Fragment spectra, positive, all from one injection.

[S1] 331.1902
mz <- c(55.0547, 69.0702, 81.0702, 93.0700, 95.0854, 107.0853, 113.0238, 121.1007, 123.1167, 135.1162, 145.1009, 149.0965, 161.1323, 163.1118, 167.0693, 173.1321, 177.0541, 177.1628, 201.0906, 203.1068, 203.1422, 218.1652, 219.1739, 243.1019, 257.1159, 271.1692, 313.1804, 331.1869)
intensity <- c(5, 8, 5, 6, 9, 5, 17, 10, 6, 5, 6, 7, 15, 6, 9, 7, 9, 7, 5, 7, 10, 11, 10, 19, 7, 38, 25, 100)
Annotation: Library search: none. Ranked ion formulas (unconfirmed): C20H27O4+ 0.93. If right, neutral C20H26O4, [M+H]+. Assuming C20H27O4+: assigned ions: 313.1804 C20H25O3+, 271.1692 C18H23O2+, 243.1019 C15H15O3+, 219.1739 C15H23O+, 203.1068 C13H15O2+, 201.0906 C13H13O2+, 177.0541 C10H9O3+, 173.1321 C13H17+, 163.1118 C11H15O+, 161.1323 C12H17+, 149.0965 C10H13O+, 145.1009 C11H13+, 135.1162 C10H15+, 123.1167 C9H15+, 121.1007 C9H13+, 113.0238 C5H5O3+, 107.0853 C8H11+, 95.0854 C7H11+, 93.0700 C7H9+, 81.0702 C6H9+, 69.0702 C5H9+, 55.0547 C4H7+. Neutral losses: H2O to 313.1804, C2H4O2 to 271.1692. Observed at 11.2 min.

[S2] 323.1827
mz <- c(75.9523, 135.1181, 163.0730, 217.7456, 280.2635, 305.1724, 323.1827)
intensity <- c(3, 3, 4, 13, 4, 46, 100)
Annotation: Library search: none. No confident formula. Neutral losses: H2O to 305.1724. Observed at 10.6 min.

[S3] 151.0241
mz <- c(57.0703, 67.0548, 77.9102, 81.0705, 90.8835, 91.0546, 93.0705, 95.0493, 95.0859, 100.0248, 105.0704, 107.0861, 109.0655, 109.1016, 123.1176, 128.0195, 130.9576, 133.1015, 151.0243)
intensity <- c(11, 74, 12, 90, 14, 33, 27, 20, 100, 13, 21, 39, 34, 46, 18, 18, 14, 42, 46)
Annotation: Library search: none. No confident formula. Observed at 10.5 min.

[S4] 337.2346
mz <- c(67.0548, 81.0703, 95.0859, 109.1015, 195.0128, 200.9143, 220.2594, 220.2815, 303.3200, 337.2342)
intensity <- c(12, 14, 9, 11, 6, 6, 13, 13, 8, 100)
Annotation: The ion is C18H34NaO4+. This ion alone may not settle the call. Observed at 11.1 min.

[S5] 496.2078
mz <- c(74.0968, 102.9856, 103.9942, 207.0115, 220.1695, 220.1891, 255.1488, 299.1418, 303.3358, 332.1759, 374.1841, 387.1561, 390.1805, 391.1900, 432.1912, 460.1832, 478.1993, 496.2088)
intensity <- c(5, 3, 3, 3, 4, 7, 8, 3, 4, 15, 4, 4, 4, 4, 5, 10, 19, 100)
ann <- c("C4H12N+", NA, NA, NA, "C14H22NO+", NA, NA, "C20H17N3+•", NA, "C21H22N3O+", "C20H26N2O5+•", "C20H23N2O6+", "C20H26N2O6+•", "C23H25N3O3+•", "C22H28N2O7+•", NA, "C26H28N3O6+", "C26H30N3O7+ precursor")
Annotation: Ion formula probably C26H30N3O7+. A better scan would help confirm this. Observed at 10.0 min.

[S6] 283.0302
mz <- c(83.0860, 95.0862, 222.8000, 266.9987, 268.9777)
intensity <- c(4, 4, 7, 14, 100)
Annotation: Likely inorganic or metal-containing ion. A better scan would help confirm this. Observed at 10.5 min.

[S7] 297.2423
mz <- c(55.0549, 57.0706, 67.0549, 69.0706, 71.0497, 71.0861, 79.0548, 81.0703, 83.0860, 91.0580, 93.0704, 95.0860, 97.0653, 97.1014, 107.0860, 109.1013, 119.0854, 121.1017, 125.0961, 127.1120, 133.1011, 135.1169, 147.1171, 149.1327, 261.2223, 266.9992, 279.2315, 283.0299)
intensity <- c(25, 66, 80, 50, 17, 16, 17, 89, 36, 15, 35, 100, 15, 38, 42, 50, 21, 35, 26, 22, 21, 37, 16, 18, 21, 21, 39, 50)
ann <- c("C4H7+", "C4H9+", "C5H7+", "C5H9+", "C4H7O+", "C5H11+", "C6H7+", "C6H9+", "C6H11+", NA, "C7H9+", "C7H11+", "C6H9O+", "C7H13+", "C8H11+", "C8H13+", "C9H11+", "C9H13+", "C8H13O+", "C8H15O+", "C10H13+", "C10H15+", "C11H15+", "C11H17+", "C18H29O+", NA, "C18H31O2+", NA)
Annotation: Tentatively the lipid FA 18:1;O2 (C18H34O4, [M+H-H2O]+). Observed at 11.0 min.

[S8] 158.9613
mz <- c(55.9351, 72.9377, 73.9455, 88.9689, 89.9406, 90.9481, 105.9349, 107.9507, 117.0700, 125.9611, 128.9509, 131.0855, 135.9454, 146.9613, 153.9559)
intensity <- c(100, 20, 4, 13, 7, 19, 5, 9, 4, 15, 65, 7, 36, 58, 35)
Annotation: Likely inorganic or metal-containing ion. Observed at 10.9 min.

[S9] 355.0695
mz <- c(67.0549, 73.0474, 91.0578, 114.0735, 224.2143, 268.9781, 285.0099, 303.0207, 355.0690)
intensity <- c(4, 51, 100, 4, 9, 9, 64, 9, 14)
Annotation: Likely siloxane background ion. Observed at 11.1 min.

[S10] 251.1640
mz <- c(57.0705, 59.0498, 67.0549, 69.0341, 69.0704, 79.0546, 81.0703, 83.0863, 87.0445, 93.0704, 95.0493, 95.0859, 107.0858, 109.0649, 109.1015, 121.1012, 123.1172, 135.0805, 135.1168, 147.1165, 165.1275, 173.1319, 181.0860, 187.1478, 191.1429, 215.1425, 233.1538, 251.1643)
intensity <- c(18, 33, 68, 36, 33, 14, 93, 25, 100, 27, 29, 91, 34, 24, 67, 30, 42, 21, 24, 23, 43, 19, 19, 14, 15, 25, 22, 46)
ann <- c("C4H9+", "C3H7O+", "C5H7+", "C4H5O+", "C5H9+", "C6H7+", "C6H9+", "C6H11+", "C4H7O2+", "C7H9+", "C6H7O+", "C7H11+", "C8H11+", "C7H9O+", "C8H13+", "C9H13+", "C9H15+", "C9H11O+", "C10H15+", "C11H15+", "C11H17O+", "C13H17+", "C10H13O3+", "C14H19+", "C13H19O+", "C15H19O+", "C15H21O2+", "C15H23O3+ precursor")
Annotation: The ion is C15H23O3+. A better scan would help confirm this. Observed at 11.1 min.

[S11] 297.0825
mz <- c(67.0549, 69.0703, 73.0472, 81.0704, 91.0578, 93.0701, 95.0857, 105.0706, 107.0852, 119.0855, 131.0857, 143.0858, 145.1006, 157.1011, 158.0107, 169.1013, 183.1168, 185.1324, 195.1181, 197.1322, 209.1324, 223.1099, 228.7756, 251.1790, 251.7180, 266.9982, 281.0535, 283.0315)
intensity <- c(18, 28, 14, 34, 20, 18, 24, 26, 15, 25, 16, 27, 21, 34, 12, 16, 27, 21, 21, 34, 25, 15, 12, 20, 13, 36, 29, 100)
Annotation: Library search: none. No confident formula. Fragments with one fitting formula: 95.0857 C7H11+, 93.0701 C7H9+, 81.0704 C6H9+, 69.0703 C5H9+, 67.0549 C5H7+. Observed at 10.3 min.

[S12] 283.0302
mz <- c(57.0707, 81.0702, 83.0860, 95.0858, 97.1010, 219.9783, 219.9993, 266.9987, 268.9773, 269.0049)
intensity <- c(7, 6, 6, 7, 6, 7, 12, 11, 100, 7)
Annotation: Likely inorganic or metal-containing ion. A better scan would help confirm this. Observed at 11.1 min.

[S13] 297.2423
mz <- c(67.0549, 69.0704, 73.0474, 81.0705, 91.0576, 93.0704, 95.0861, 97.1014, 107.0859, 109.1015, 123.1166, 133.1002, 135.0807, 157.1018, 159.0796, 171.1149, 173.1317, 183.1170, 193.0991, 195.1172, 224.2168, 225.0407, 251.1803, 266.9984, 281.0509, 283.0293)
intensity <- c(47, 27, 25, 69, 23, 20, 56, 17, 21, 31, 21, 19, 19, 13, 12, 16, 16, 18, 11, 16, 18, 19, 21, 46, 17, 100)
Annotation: The ion is C18H33O3+. Observed at 10.0 min.

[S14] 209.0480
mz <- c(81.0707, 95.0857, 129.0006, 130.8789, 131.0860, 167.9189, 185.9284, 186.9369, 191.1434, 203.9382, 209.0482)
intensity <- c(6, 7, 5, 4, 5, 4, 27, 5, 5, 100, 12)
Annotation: Likely inorganic or metal-containing ion. Observed at 10.1 min.

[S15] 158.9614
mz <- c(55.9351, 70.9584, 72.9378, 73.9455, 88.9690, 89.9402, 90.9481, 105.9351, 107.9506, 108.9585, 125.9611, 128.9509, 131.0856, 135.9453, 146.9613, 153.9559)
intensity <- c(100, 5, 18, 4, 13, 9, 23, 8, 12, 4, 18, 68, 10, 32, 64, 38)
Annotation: Likely inorganic or metal-containing ion. Observed at 10.3 min.

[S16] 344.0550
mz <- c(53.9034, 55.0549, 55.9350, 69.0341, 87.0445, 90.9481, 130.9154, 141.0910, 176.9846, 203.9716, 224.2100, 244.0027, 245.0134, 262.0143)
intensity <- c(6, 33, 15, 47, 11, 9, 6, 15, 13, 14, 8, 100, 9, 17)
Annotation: Reads as iron adduct ion (FeC13H20O7+). Observed at 11.2 min.

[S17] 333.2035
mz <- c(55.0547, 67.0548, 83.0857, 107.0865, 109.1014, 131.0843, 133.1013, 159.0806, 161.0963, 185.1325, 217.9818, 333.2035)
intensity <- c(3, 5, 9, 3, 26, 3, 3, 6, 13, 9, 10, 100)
ann <- c("C4H7+", "C5H7+", "C6H11+", "C8H11+", "C8H13+", NA, "C10H13+", "C11H11O+", "C11H13O+", NA, NA, "C18H30NaO4+ precursor")
Annotation: C18H30NaO4+; most likely C18H30O4 as [M+Na]+. No structure assigned. This ion alone may not settle the call. Observed at 10.9 min.

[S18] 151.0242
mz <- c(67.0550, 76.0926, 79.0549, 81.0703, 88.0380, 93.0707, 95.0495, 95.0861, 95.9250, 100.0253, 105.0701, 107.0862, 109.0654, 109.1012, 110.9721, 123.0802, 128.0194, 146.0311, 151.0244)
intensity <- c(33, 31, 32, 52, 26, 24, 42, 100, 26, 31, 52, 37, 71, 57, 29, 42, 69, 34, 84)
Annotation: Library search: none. No confident formula. Observed at 10.9 min.

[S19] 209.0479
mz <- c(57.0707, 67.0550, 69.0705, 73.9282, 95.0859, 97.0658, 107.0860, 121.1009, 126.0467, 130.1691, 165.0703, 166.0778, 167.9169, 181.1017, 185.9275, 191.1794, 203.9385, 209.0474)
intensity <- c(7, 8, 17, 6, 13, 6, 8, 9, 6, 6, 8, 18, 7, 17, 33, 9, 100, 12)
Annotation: Likely inorganic or metal-containing ion. Observed at 10.8 min.

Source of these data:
Organism or sample type: Nostoc sp. PCC 7120
Mass spectrometer: Q Exactive HF
Study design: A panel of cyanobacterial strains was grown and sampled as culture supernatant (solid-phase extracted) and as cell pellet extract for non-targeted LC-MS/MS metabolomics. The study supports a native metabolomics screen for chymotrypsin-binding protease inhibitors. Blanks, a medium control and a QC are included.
Material: culture supernatant (SPE)
Extract: solid-phase extraction of supernatant
Method: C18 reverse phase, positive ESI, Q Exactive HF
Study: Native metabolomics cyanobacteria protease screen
Tags: Native metabolomics, Cyanobacteria, Protease, Inhibitor
